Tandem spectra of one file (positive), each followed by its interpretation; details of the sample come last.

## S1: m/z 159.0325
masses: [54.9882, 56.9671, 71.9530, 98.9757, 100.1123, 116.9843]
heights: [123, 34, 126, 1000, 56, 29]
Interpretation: Likely inorganic or metal-containing ion. (p = 0.80). Retention 10 s.

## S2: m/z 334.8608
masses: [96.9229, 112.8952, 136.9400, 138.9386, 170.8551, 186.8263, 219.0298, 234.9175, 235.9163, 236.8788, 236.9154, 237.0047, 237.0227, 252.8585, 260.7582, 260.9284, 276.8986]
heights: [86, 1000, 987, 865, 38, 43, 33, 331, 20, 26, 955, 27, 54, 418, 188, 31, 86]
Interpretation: Likely inorganic or metal-containing ion. (p = 0.80). Retention 23 s.

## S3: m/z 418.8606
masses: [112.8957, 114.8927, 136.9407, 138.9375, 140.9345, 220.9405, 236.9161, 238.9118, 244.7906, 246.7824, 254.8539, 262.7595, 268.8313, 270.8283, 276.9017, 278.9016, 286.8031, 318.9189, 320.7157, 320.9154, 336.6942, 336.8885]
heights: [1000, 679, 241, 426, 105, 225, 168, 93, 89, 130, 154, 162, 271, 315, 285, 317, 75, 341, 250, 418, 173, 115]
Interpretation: Likely inorganic or metal-containing ion. (p = 0.80). Retention 23 s.

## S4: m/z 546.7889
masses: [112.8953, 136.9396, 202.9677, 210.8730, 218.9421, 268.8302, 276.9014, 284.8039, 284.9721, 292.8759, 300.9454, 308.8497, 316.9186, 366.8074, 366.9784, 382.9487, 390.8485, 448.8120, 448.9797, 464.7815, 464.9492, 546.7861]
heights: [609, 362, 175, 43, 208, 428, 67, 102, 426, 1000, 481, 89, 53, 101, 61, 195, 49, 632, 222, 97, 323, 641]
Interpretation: Likely inorganic or metal-containing ion. (p = 0.80). Retention 24 s.

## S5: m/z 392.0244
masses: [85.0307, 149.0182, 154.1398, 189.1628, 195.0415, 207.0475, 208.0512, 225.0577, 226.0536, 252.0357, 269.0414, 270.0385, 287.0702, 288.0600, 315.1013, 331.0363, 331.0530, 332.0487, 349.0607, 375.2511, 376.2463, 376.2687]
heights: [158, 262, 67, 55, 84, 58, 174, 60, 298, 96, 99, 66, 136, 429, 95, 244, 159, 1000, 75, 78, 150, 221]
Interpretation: Ranked ion formulas (unconfirmed): C20H11ClN3O2S+, score 0.15. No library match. Retention 39 s.

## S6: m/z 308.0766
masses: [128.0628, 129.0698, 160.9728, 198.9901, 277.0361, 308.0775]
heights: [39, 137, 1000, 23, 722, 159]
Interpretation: Losses from the precursor: CH5N to 277.0361. No formula scored well. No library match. Retention 51 s.

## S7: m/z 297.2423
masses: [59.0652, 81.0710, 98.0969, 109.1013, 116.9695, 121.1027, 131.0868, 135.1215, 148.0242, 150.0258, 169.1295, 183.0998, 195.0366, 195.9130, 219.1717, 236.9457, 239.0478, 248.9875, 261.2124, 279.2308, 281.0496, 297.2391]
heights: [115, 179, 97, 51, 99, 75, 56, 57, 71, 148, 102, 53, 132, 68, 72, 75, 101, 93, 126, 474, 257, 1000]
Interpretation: Small ions: 109.1013 C8H13+, 81.0710 C6H9+. No formula scored well. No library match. Retention 54 s.

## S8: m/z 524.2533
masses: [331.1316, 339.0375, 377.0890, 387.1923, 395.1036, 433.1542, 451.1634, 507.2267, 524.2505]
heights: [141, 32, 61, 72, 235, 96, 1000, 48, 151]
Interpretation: No formula scored well. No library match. Retention 57 s.

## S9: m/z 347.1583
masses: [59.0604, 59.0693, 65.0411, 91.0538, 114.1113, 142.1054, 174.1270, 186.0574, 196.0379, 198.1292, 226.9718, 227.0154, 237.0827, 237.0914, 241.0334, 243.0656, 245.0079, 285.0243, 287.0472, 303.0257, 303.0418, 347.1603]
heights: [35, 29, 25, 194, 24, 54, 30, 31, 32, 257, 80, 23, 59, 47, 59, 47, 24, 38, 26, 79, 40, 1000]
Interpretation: The ion is C22H23N2S+. This scan alone may not settle the call. Retention 59 s.

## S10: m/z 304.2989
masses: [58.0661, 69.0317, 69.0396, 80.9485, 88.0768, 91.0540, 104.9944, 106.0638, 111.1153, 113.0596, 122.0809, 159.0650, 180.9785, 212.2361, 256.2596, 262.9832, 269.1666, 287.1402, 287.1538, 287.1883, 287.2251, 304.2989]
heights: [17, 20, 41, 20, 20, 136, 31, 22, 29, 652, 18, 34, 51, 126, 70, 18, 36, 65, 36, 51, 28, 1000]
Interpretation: The ion is C21H38N+. This scan alone may not settle the call. Retention 62 s.

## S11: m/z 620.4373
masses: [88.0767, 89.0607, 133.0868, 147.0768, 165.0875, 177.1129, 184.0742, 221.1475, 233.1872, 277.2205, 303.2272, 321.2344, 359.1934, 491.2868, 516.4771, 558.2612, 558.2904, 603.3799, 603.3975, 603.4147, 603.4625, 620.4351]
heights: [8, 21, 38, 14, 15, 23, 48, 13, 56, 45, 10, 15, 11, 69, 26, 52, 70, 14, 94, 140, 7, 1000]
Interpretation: Losses from the precursor: NH3 to 603.4147. Small ions: 133.0868 C6H13O3+, 89.0607 C4H9O2+, 88.0767 C4H10NO+. No formula scored well. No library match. Retention 76 s.

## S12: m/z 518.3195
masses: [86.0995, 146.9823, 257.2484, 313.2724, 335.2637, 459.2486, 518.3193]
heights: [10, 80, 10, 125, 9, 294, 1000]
assignment: [null, "C2H5NaO4P+", null, "C19H37O3+", null, "C21H41NaO7P+ (loss of C3H9N)", "precursor"]
Interpretation: A weak lead: LPC 16:0, C24H50NO7P, [M+Na]+. (p = 0.63). Retention 87 s.

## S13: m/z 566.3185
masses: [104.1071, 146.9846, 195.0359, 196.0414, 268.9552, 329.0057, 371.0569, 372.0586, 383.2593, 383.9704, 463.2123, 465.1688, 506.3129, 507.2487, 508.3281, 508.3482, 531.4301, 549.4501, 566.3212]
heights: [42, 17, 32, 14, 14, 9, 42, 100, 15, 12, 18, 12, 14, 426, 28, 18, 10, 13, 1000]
assignment: ["C5H14NO+", "C4H4O4P+", null, null, null, null, null, null, null, null, null, null, null, "C25H41NaO7P+ (loss of C3H9N)", null, null, null, null, "precursor"]
Interpretation: Ion C28H50NNaO7P+, likely [M+Na]+ of C28H50NO7P; structure open. Class: Glycerophospholipids. (p = 0.95). Retention 88 s.

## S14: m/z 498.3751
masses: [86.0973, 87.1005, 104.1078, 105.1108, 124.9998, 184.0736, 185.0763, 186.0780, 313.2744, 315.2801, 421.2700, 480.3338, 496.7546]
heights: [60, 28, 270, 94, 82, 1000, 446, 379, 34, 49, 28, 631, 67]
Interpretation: Small ions: 104.1078 C5H14NO+, 86.0973 C5H12N+. No formula scored well. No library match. Retention 100 s.

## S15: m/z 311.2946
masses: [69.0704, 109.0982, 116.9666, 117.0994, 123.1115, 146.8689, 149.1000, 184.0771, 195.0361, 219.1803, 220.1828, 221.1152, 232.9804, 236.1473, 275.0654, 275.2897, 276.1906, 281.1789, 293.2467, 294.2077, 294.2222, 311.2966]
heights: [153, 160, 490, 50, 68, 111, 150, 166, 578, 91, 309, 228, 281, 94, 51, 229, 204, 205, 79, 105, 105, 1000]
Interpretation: The ion is C20H39O2+. This scan alone may not settle the call. Much of the strong signal is not assigned to this ion. Retention 113 s.

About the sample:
Organism: Homo sapiens
Run details: clinical group: bipolar disorder (type I); material: fasted plasma; method: positive mode QTOF
Title: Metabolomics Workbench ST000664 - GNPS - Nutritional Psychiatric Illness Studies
